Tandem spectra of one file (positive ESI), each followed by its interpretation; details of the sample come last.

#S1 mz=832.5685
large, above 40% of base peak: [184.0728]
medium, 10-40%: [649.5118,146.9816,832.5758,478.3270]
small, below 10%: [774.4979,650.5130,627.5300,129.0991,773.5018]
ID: Tentative composition C44H83NO11P+. A better scan would help confirm this. (p = 0.68). tR 6.8 min.
Possible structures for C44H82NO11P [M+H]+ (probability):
- p-isopgf2-pc, CCCCCCCCCCCCCCCC(=O)OCC(COP(=O)([O-])OCC[N+](C)(C)C)OC(=O)CCCC=CCC1C(O)CC(O)C1C=CC(O)CCCCC, p=18%
- CCCCCCCCCCCCCCCCOCC(COP(=O)([O-])OCC[N+](C)(C)C)OC(=O)CCCC=CCC1C2CC(OO2)C1C=CC(CCCCC)OO, p=3%
- none of these, p=79%
Peak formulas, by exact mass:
- 832.5758 precursor
- 478.3270 C24H49NO6P+
- 184.0728 C5H15NO4P+

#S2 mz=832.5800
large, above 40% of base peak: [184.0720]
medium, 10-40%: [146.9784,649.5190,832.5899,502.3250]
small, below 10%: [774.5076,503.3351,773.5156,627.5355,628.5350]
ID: Tentative composition C46H84NNaO8P+. Likely class: Glycerophospholipids. (p = 0.61). tR 7.0 min.
Peak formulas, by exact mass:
- 774.5076 C42H74NNaO8P+

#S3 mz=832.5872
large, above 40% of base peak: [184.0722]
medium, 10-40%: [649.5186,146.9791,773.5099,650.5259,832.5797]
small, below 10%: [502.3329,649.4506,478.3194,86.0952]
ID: Tentative composition C46H84NNaO8P+. Likely class: Glycerophospholipids. (p = 0.61). tR 7.0 min.
Peak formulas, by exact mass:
- 832.5797 precursor
- 773.5099 C43H75NaO8P+
- 86.0952 C5H12N+

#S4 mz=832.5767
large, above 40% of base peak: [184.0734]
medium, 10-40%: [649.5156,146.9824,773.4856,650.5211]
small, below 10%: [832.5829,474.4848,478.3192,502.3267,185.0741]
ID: Tentative composition C46H84NNaO8P+. Likely class: Glycerophospholipids. (p = 0.61). tR 7.1 min.

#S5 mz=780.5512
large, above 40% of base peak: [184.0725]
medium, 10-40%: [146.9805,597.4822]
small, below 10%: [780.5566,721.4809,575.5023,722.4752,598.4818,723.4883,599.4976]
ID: Tentative composition C42H80NNaO8P+. Likely class: Glycerophospholipids. (p = 0.62). tR 7.5 min.
Peak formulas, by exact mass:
- 780.5566 precursor
- 721.4809 C39H71NaO8P+
- 146.9805 C2H5NaO4P+

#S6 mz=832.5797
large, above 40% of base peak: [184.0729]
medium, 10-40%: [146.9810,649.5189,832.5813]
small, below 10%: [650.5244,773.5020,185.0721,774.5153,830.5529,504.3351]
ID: Tentative composition C46H84NNaO8P+. Likely class: Glycerophospholipids. (p = 0.61). tR 7.6 min.
Peak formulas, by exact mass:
- 832.5813 precursor
- 773.5020 C43H75NaO8P+
- 146.9810 C2H5NaO4P+

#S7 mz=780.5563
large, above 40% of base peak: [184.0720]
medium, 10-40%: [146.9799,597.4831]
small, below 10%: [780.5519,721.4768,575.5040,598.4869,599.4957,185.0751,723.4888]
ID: Tentative composition C42H80NNaO8P+. Likely class: Glycerophospholipids. (p = 0.62). tR 7.8 min.
Peak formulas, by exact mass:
- 780.5519 precursor
- 721.4768 C39H71NaO8P+
- 146.9799 C2H5NaO4P+

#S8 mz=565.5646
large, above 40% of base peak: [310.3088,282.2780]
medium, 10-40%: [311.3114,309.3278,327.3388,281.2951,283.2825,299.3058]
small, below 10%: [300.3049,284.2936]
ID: [M+H]+ of C36H72N2O2; probably N-[2-(hexadecanoylamino)ethyl]octadecanamide, CCCCCCCCCCCCCCCCCC(=O)NCCNC(=O)CCCCCCCCCCCCCCC or a near isomer. (p = 0.73). tR 9.2 min.
Possible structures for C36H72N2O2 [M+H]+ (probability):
- N-[2-(hexadecanoylamino)ethyl]octadecanamide, CCCCCCCCCCCCCCCCCC(=O)NCCNC(=O)CCCCCCCCCCCCCCC, p=73%
- none of these, p=27%
Peak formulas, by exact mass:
- 327.3388 C20H43N2O+
- 310.3088 C20H40NO+
- 309.3278 C20H41N2+
- 299.3058 C18H39N2O+
- 284.2936 C18H38NO+
- 282.2780 C18H36NO+
- 281.2951 C18H37N2+

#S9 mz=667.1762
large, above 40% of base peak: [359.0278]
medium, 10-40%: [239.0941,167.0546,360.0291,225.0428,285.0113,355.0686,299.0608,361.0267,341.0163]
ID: Likely siloxane background ion. (p = 0.95). tR 9.3 min.

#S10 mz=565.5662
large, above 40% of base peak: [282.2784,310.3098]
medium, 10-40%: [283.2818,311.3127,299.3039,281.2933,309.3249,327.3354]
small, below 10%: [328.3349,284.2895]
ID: [M+H]+ of C36H72N2O2; probably N-[2-(hexadecanoylamino)ethyl]octadecanamide, CCCCCCCCCCCCCCCCCC(=O)NCCNC(=O)CCCCCCCCCCCCCCC or a near isomer. Likely class: Fatty Acyls. (p = 0.73). tR 9.3 min.
Possible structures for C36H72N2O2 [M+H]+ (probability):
- N-[2-(hexadecanoylamino)ethyl]octadecanamide, CCCCCCCCCCCCCCCCCC(=O)NCCNC(=O)CCCCCCCCCCCCCCC, p=73%
- none of these, p=27%
Peak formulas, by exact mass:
- 327.3354 C20H43N2O+
- 310.3098 C20H40NO+
- 309.3249 C20H41N2+
- 299.3039 C18H39N2O+
- 282.2784 C18H36NO+
- 281.2933 C18H37N2+

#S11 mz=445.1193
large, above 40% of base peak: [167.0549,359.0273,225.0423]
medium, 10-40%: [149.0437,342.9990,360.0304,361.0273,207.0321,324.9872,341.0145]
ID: Likely siloxane background ion. (p = 0.95). tR 9.5 min.

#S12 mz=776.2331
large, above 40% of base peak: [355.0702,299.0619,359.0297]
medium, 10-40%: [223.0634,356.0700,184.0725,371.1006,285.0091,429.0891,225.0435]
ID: Likely siloxane background ion. (p = 0.95). tR 9.7 min.

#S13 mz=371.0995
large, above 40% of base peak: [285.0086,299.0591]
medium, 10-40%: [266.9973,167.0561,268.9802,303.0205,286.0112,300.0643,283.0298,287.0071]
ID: Likely siloxane background ion. (p = 0.95). tR 9.9 min.

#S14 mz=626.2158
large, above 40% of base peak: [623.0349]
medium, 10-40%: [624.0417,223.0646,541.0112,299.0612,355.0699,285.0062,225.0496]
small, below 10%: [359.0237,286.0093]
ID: Likely siloxane background ion. A better scan would help confirm this. (p = 0.93). tR 10.0 min.

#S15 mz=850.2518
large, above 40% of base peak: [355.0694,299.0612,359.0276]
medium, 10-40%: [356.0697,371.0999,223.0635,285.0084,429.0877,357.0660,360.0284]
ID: Likely siloxane background ion. (p = 0.95). tR 10.1 min.

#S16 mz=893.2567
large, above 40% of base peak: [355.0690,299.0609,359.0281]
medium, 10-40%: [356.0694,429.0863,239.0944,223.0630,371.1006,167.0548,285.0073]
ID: Likely siloxane background ion. (p = 0.95). tR 10.1 min.

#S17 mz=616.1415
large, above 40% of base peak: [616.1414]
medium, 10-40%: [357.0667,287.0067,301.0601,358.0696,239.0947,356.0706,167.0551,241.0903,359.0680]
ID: Tentative formulas, best first: C25H31NO15P+, score 0.08. tR 10.6 min.

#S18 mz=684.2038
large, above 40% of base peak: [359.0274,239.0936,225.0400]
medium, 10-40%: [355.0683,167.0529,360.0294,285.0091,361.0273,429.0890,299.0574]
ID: Likely siloxane background ion. (p = 0.95). tR 10.9 min.

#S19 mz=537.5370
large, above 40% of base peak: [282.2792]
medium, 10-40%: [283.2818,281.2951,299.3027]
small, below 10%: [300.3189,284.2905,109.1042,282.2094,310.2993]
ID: Tentatively N-[2-(hexadecanoylamino)ethyl]hexadecanamide, CCCCCCCCCCCCCCCC(=O)NCCNC(=O)CCCCCCCCCCCCCCC or a related isomer (C34H68N2O2, [M+H]+). (p = 0.68). tR 11.2 min.
Possible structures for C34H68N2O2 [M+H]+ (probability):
- N-[2-(hexadecanoylamino)ethyl]hexadecanamide, CCCCCCCCCCCCCCCC(=O)NCCNC(=O)CCCCCCCCCCCCCCC, p=68%
- none of these, p=32%
Peak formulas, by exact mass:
- 299.3027 C18H39N2O+
- 282.2792 C18H36NO+
- 281.2951 C18H37N2+

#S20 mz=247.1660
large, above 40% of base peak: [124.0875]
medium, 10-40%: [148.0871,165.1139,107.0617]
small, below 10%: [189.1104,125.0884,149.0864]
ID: Tentative composition C12H19N6+. (p = 0.74). tR 12.1 min.
Peak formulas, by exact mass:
- 165.1139 C8H13N4+
- 148.0871 C8H10N3+
- 124.0875 C6H10N3+

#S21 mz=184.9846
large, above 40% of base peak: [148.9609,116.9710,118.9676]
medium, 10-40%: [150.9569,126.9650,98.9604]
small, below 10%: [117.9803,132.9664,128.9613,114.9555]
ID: Likely inorganic or metal-containing ion. (p = 0.80). tR 12.2 min.

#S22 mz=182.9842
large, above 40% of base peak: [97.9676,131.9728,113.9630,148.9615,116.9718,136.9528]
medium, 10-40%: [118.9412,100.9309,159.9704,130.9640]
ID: Likely inorganic or metal-containing ion. (p = 0.80). tR 12.3 min.

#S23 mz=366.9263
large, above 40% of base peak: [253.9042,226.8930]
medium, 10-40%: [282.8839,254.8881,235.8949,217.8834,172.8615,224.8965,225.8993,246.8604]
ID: Likely inorganic or metal-containing ion. (p = 0.80). tR 12.4 min.

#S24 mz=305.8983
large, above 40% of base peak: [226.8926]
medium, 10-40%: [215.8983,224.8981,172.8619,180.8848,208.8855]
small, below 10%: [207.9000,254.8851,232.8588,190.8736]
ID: Likely inorganic or metal-containing ion. (p = 0.80). tR 12.4 min.

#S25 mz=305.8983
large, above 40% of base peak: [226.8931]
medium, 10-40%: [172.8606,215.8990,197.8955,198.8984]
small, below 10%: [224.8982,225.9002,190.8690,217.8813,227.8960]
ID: Likely inorganic or metal-containing ion. (p = 0.80). tR 12.4 min.

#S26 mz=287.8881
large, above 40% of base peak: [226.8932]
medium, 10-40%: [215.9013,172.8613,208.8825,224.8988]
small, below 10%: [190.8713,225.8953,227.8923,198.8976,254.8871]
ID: Likely inorganic or metal-containing ion. (p = 0.80). tR 12.4 min.

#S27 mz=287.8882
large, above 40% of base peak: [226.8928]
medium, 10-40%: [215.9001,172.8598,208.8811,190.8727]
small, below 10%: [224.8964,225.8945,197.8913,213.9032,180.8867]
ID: Likely inorganic or metal-containing ion. (p = 0.80). tR 12.5 min.

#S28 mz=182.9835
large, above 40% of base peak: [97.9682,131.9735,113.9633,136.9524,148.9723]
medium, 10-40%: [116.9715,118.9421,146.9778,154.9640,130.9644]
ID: Likely inorganic or metal-containing ion. (p = 0.80). tR 12.5 min.

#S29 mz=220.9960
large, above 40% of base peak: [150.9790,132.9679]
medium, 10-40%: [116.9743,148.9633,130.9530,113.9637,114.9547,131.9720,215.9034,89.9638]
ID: Likely inorganic or metal-containing ion. (p = 0.80). tR 12.5 min.

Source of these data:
Instrument: maXis
Sample metadata: run type: blank
Title: S aureus infection biomarkers
MassIVE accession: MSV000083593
